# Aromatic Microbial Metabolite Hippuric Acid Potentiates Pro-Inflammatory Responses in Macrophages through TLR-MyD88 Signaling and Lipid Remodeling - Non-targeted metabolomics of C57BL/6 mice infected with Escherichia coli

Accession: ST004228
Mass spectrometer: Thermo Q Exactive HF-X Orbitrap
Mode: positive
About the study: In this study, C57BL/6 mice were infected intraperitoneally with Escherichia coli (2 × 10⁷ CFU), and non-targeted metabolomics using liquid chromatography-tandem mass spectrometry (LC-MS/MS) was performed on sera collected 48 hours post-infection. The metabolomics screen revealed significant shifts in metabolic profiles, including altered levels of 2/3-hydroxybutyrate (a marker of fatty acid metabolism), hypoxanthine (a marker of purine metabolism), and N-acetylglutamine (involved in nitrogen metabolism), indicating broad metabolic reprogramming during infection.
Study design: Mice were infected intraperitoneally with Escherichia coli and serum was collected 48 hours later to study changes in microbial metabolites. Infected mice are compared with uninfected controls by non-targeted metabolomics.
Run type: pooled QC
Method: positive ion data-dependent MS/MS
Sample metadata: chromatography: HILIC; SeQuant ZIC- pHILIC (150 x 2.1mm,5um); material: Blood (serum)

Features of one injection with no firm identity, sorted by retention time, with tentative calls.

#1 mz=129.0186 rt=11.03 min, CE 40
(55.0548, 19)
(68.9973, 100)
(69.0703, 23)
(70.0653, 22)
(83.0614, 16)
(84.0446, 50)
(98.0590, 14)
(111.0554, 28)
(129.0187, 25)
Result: Neutral losses: C2H4O2 to 68.9973. The spectrum may be mixed.

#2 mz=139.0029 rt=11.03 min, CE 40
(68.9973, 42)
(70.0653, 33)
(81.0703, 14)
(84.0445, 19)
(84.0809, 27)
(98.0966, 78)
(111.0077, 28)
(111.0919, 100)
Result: Small ions: 111.0077 C5H3O3+. The spectrum may be mixed.

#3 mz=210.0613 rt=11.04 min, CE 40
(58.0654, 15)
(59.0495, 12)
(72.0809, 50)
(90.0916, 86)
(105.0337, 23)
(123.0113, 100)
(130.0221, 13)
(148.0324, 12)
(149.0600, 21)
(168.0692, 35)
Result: Ion formula C6H12NO7+; adduct and structure open. A better scan would help confirm this. Some main peaks are unassigned, so the spectrum may be mixed.

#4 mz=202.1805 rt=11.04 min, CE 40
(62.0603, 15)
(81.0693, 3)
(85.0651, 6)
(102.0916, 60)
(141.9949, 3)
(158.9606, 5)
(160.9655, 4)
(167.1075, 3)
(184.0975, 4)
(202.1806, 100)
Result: Tentatively 4-Hydroxy-1-(2-hydroxyethyl)-2,2,6,6-tetramethylpiperidine, CC1(C)CC(O)CC(C)(C)N1CCO or a related isomer (C11H23NO2, [M+H]+). Likely class: Piperidines.
Chance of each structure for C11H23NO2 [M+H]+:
- 38% 4-Hydroxy-1-(2-hydroxyethyl)-2,2,6,6-tetramethylpiperidine, CC1(C)CC(O)CC(C)(C)N1CCO
- 4% 1-(2-hydroxyethyl)-2,2,5,6-tetramethylpiperidin-4-ol, CC1C(O)CC(C)(C)N(CCO)C1C
- 4% 1-(2-hydroxyethyl)-2,2,5,5-tetramethylpiperidin-4-ol, CC1(C)CN(CCO)C(C)(C)CC1O
- 54% something else
Assigned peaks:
- 202.1806 = C11H24NO2+ (precursor)
- 102.0916 = C5H12NO+
- 85.0651 = C5H9O+
- 81.0693 = C6H9+
- 62.0603 = C2H8NO+

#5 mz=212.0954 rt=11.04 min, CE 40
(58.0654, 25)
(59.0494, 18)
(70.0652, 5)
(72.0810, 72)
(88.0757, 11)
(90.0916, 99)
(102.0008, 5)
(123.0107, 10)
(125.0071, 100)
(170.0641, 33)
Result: Ion C7H18NO4S+, likely [M+H]+ of C7H17NO4S; structure open. Likely class: Organic sulfonic acids and derivatives.
Chance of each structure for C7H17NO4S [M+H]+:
- 36% C[N+](C)(CCO)CCCS(=O)(=O)[O-]
- 4% CCN(CCO)CCCS(=O)(=O)O (in silico)
- 60% something else
Assigned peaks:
- 123.0107 = C3H7O3S+
- 102.0008 = C3H4NOS+
- 90.0916 = C4H12NO+
- 88.0757 = C4H10NO+
- 72.0810 = C4H10N+
- 70.0652 = C4H8N+
- 59.0494 = C3H7O+
- 58.0654 = C3H8N+

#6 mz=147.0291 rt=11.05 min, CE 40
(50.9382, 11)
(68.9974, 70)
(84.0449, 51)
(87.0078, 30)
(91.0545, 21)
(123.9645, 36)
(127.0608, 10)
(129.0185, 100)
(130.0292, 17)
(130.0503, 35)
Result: Likely Acetonedicarboxylic acid, O=C(O)CC(=O)CC(=O)O (C5H6O5, [M+H]+). The spectrum may be mixed.
Chance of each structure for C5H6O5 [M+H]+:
- 72% Acetonedicarboxylic acid, O=C(O)CC(=O)CC(=O)O
- 28% something else
Assigned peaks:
- 129.0185 = C5H5O4+
- 87.0078 = C3H3O3+
- 68.9974 = C3HO2+

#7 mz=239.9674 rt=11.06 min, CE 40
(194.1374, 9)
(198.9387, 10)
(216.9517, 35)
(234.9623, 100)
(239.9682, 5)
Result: Reads as inorganic or metal-containing ion.

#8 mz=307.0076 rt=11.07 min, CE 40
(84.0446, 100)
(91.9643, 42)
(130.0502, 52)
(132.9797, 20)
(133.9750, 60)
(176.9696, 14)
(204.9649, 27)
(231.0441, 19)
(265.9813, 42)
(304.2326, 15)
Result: Reads as inorganic or metal-containing ion.

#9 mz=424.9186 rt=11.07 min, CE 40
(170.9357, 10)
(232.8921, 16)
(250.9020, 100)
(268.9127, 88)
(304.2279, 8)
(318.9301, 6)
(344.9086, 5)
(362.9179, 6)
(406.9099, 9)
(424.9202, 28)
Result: Reads as inorganic or metal-containing ion.

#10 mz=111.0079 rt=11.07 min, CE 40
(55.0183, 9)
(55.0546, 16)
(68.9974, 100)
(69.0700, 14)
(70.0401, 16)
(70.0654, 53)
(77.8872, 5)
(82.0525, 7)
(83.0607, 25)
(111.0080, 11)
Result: Neutral losses: C2H2O to 68.9974. Small ions: 55.0183 C3H3O+. The spectrum may be mixed.

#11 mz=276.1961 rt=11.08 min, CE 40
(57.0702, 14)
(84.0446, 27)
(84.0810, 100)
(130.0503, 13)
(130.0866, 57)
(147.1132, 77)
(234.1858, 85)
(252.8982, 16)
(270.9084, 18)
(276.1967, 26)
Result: Ion formula C17H26NO2+; adduct and structure open. A better scan would help confirm this. The spectrum may be mixed.
Assigned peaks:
- 276.1967 = C17H26NO2+ (precursor)
- 234.1858 = C15H24NO+
- 130.0866 = C6H12NO2+
- 84.0810 = C5H10N+
- 84.0446 = C4H6NO+
- 57.0702 = C4H9+

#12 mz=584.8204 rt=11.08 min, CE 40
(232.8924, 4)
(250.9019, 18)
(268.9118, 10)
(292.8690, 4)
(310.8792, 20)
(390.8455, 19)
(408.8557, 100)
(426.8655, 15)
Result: Reads as inorganic or metal-containing ion.

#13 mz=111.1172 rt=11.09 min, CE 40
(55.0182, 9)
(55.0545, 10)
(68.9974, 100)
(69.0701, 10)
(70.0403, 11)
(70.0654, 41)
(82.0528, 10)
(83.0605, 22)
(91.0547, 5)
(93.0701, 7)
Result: Small ions: 69.0701 C5H9+, 55.0545 C4H7+. The spectrum may be mixed.

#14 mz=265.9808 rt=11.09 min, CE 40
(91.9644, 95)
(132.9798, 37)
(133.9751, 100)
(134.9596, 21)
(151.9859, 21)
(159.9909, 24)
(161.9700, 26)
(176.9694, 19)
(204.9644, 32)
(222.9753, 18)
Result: Reads as inorganic or metal-containing ion.

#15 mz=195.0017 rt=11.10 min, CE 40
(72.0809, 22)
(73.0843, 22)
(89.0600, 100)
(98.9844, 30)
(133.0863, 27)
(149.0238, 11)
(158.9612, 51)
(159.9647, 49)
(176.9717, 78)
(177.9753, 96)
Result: Ion formula CH10NO6P2+; adduct and structure open. The selected precursor is its M+1 isotope peak. The spectrum may be mixed.

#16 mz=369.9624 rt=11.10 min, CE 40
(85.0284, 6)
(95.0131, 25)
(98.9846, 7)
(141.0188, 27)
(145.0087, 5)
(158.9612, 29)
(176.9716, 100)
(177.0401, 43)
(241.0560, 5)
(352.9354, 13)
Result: Reads as inorganic or metal-containing ion.

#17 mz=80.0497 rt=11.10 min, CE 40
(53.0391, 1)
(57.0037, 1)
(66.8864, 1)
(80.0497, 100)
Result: Ion formula C5H6N+; adduct and structure open.

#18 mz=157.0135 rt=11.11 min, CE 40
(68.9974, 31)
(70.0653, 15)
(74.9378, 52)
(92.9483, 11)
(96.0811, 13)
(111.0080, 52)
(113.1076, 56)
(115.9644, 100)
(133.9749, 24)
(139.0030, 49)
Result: Neutral losses: H2O to 139.0030, CH2O2 to 111.0080. Small ions: 111.0080 C5H3O3+. The spectrum may be mixed.

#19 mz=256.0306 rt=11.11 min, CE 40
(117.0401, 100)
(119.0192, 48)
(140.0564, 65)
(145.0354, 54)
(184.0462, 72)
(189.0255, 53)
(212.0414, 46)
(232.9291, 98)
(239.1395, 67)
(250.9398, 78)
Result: Neutral losses: CO2 to 212.0414. The spectrum may be mixed.

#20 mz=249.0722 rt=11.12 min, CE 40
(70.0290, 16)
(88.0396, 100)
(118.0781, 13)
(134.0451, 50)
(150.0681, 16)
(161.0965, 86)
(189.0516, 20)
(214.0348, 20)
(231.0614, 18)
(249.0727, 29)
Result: Tentatively Aspartyl-Aspartate, NC(CC(=O)O)C(=O)NC(CC(=O)O)C(=O)O or a related isomer (C8H12N2O7, [M+H]+). Likely class: Carboxylic acids and derivatives.
Chance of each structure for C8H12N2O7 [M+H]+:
- 58% Aspartyl-Aspartate, NC(CC(=O)O)C(=O)NC(CC(=O)O)C(=O)O
- 42% something else
Assigned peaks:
- 249.0727 = C8H13N2O7+ (precursor)
- 231.0614 = C8H11N2O6+
- 214.0348 = C8H8NO6+
- 189.0516 = C6H9N2O5+
- 134.0451 = C4H8NO4+
- 88.0396 = C3H6NO2+
- 70.0290 = C3H4NO+

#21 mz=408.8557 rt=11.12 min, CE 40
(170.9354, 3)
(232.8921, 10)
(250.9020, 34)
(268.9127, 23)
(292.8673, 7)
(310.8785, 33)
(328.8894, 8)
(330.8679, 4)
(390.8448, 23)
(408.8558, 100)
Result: Reads as inorganic or metal-containing ion.

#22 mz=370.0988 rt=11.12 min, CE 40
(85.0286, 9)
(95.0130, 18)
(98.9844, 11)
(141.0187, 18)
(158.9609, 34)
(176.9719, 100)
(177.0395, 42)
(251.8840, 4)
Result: Small ions: 141.0187 C6H5O4+, 95.0130 C5H3O2+, 85.0286 C4H5O2+. The spectrum may be mixed.

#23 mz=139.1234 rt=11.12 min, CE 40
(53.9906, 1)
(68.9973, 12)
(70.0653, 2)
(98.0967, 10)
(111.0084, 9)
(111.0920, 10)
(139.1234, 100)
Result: Best ion formula, uncertain: C8H15N2+. The spectrum may be mixed.

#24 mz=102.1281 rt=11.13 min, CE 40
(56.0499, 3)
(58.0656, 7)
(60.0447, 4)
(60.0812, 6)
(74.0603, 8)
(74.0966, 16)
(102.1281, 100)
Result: Ion C6H16N+, likely [M+H]+ of C6H15N; structure open. Likely class: Organonitrogen compounds.
Chance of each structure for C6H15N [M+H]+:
- 42% Triethylamine, CCN(CC)CC
- 58% something else
Assigned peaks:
- 102.1281 = C6H16N+ (precursor)
- 74.0966 = C4H12N+
- 60.0812 = C3H10N+
- 58.0656 = C3H8N+

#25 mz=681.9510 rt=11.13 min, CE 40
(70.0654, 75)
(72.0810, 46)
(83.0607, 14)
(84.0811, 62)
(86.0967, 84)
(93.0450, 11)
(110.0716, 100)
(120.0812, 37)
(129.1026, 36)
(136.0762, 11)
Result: Small ions: 136.0762 C8H10NO+, 129.1026 C6H13N2O+, 120.0812 C8H10N+, 110.0716 C5H8N3+, 93.0450 C5H5N2+, 86.0967 C5H12N+, 84.0811 C5H10N+, 83.0607 C4H7N2+, 72.0810 C4H10N+, 70.0654 C4H8N+. Possible markers: 120.0812 (phenylalanine immonium), 110.0716 (histidine immonium), 86.0967 (leucine or isoleucine immonium). The spectrum may be mixed.

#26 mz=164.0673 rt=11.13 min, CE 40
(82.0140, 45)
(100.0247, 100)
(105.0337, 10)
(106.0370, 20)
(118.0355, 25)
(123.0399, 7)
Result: Probably not a sample metabolite as such: magnesium adduct ion, MgC6H10N3O+.

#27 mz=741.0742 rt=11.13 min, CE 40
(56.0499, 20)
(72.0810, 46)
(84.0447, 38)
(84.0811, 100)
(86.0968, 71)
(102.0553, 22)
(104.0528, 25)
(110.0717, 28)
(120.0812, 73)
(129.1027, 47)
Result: Small ions: 129.1027 C6H13N2O+, 120.0812 C8H10N+, 110.0717 C5H8N3+, 102.0553 C4H8NO2+, 86.0968 C5H12N+, 84.0811 C5H10N+, 84.0447 C4H6NO+, 72.0810 C4H10N+, 56.0499 C3H6N+. Possible markers: 120.0812 (phenylalanine immonium), 110.0717 (histidine immonium), 86.0968 (leucine or isoleucine immonium).

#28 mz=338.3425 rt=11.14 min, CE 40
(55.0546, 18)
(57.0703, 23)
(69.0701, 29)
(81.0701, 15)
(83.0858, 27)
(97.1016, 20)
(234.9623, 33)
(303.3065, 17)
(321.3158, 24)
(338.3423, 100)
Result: Ion formula C22H44NO+; adduct and structure open.
Assigned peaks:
- 338.3423 = C22H44NO+ (precursor)
- 321.3158 = C22H41O+
- 303.3065 = C22H39+
- 97.1016 = C7H13+
- 83.0858 = C6H11+
- 81.0701 = C6H9+
- 69.0701 = C5H9+
- 57.0703 = C4H9+
- 55.0546 = C4H7+

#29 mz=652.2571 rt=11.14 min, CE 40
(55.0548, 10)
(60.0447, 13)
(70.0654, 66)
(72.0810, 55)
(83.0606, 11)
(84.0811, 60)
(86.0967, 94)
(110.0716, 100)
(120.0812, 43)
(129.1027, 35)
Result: Small ions: 129.1027 C6H13N2O+, 120.0812 C8H10N+, 110.0716 C5H8N3+, 86.0967 C5H12N+, 84.0811 C5H10N+, 83.0606 C4H7N2+, 72.0810 C4H10N+, 70.0654 C4H8N+, 60.0447 C2H6NO+, 55.0548 C4H7+. Possible markers: 120.0812 (phenylalanine immonium), 110.0716 (histidine immonium), 86.0967 (leucine or isoleucine immonium). Ranked ion formulas (unconfirmed): C26H42N3O16+ (95% of fragment height). The spectrum may be mixed.

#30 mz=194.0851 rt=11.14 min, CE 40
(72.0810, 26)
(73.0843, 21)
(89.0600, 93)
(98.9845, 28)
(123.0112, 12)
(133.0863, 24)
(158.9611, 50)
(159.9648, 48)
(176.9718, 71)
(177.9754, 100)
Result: Best ion formula, uncertain: C7H16NO3S+. A better scan would help confirm this. Some main peaks are unassigned, so the spectrum may be mixed. The spectrum may be mixed.

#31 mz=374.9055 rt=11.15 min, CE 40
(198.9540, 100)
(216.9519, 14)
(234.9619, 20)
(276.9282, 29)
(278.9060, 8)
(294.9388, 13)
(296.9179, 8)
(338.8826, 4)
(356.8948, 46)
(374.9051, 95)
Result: Reads as inorganic or metal-containing ion. The spectrum may be mixed.

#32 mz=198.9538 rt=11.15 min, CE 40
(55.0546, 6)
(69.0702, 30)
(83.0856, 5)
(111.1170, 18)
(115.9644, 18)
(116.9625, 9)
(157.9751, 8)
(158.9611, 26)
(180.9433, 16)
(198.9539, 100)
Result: Ion formula CH6NaO6P2+; adduct and structure open.

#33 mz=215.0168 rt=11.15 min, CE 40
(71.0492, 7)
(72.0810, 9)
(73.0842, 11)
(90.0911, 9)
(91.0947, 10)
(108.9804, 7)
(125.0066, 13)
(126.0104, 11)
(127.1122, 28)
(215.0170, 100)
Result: Ion formula C6H8NaO7+; adduct and structure open. Another ion of the same compound would help confirm this.

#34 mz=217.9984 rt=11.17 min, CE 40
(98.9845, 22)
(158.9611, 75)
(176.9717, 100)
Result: Best ion formula, uncertain: C3H10NO6P2+.
Assigned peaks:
- 176.9717 = CH7O6P2+
- 158.9611 = CH5O5P2+
